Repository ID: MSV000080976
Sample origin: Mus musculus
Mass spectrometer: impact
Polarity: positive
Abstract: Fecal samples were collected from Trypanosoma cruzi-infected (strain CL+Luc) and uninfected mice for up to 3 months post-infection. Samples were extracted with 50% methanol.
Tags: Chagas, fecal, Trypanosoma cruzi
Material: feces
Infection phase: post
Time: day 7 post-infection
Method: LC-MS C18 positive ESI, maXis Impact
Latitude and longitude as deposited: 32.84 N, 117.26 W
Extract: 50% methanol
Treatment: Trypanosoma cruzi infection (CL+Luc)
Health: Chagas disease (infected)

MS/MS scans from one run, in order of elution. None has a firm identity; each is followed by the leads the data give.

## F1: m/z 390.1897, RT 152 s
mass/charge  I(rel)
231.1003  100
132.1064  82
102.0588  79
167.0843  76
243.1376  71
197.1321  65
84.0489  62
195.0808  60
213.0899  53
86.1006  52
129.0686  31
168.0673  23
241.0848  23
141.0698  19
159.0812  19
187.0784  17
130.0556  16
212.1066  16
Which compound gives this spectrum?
Fragment formulas: 231.1003 C9H15N2O5+, 197.1321 C15H17+, 195.0808 C14H11O+. Best ion formula, uncertain: C16H28N3O8+.

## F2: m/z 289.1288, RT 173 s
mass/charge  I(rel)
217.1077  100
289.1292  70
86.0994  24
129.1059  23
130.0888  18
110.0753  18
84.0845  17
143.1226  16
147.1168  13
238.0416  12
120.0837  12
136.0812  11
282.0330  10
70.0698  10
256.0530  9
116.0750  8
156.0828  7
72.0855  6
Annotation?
Unassigned.

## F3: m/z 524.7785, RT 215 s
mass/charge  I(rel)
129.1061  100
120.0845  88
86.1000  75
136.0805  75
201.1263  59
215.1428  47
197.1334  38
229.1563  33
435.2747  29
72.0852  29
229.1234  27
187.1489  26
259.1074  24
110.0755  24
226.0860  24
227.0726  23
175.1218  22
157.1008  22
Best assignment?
Not annotated.

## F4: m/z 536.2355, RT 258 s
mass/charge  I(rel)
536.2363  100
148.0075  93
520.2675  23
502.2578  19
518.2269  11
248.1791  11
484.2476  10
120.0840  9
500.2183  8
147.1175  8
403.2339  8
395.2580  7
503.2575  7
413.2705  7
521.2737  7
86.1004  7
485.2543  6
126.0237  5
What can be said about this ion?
Precursor loses H2O to 518.2269.

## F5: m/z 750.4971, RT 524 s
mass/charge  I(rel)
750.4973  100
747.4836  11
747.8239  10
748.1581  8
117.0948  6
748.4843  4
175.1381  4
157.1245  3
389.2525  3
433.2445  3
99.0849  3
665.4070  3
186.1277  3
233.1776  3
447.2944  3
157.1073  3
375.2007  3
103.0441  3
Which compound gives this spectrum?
Unassigned.
